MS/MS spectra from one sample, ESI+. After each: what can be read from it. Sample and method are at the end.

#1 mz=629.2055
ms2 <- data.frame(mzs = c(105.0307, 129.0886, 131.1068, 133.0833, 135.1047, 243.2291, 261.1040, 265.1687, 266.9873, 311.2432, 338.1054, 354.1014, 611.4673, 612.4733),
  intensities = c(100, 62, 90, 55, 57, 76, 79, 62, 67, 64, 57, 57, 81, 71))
Best ion formula, uncertain: C26H38NaO16+. This ion alone may not settle the call. Retention 417 s.
Fragment ions: m/z 105.0307 C5H6NaO+; m/z 129.0886 C7H13O2+; m/z 131.1068 C7H15O2+; m/z 133.0833 C6H13O3+; m/z 243.2291 C15H31O2+

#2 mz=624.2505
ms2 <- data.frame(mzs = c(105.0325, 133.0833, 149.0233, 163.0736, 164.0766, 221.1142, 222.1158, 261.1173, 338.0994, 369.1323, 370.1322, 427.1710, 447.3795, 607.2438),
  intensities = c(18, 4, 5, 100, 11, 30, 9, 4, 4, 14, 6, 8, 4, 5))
Best ion formula, uncertain: C26H42NO16+. A better scan would help confirm this. Retention 421 s.
Fragment ions: m/z 105.0325 C7H5O+; m/z 149.0233 C8H5O3+; m/z 163.0736 C10H11O2+; m/z 221.1142 C13H17O3+; m/z 370.1322 C13H24NO11+; m/z 427.1710 C24H27O7+ (C2H15NO9 lost)

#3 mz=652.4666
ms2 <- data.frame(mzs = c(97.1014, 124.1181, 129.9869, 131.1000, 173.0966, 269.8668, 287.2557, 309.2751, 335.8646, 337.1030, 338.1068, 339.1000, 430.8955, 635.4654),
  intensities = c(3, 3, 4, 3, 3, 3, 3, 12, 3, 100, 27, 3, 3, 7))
Best ion formula, uncertain: C35H68NNaO6P+. This ion alone may not settle the call. Retention 464 s.

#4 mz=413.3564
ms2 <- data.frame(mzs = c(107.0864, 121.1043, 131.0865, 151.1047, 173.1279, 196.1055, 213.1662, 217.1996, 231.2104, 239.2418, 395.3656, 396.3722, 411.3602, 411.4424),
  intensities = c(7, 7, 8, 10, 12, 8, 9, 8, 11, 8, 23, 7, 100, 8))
Best ion formula, uncertain: C27H45N2O+. A better scan would help confirm this. Some main peaks are unassigned, so the spectrum may be mixed. Retention 476 s.

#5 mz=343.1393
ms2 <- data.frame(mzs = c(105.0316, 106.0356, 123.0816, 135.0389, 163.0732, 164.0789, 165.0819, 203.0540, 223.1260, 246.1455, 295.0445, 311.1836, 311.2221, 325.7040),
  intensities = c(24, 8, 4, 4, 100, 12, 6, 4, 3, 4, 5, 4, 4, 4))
Best ion formula, uncertain: C16H23O8+. Retention 483 s.
Ranked candidates for C16H22O8 [M+H]+: O=C(OCCCOC1OC(CO)C(O)C(O)C1O)c1ccccc1 (in silico), p=0.10; something else, p=0.90
Fragment ions: m/z 105.0316 C7H5O+; m/z 123.0816 C8H11O+; m/z 163.0732 C10H11O2+ (C6H12O6 lost); m/z 203.0540 C8H11O6+ (C8H12O2 lost)

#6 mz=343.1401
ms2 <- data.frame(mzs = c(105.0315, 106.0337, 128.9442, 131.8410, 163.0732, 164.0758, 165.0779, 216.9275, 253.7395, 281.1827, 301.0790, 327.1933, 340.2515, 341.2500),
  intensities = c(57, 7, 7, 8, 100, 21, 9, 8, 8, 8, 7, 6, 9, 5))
Best ion formula, uncertain: C16H23O8+. A better scan would help confirm this. Retention 517 s.
Fragment ions: m/z 105.0315 C7H5O+; m/z 163.0732 C10H11O2+ (C6H12O6 lost)

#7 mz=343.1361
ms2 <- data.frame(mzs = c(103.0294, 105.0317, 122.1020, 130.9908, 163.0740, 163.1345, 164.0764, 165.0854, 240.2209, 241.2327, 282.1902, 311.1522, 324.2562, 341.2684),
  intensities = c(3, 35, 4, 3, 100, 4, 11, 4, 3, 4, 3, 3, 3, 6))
Likely formula C16H22O8 ([M+H]+, ion C16H23O8+). A better scan would help confirm this. Retention 546 s.
Fragment ions: m/z 105.0317 C7H5O+; m/z 163.0740 C10H11O2+ (C6H12O6 lost)

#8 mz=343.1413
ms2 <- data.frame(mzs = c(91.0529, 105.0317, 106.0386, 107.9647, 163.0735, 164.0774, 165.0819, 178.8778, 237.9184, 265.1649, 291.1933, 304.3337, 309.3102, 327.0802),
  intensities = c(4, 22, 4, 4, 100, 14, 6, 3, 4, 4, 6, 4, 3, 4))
Best ion formula, uncertain: C16H23O8+. A better scan would help confirm this. Retention 550 s.
Fragment ions: m/z 105.0317 C7H5O+; m/z 163.0735 C10H11O2+ (C6H12O6 lost)

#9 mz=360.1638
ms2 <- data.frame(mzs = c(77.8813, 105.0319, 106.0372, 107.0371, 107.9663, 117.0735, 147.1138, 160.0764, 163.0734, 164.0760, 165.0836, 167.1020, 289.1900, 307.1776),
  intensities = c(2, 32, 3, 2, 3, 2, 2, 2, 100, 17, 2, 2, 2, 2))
Likely formula C16H22O8 ([M+NH4]+, ion C16H26NO8+). A better scan would help confirm this. Retention 561 s.
Fragment ions: m/z 105.0319 C7H5O+; m/z 163.0734 C10H11O2+ (C6H15NO6 lost)

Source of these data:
Organism or sample type: Homo sapiens
Instrument: maXis
Material: skin swab
Project: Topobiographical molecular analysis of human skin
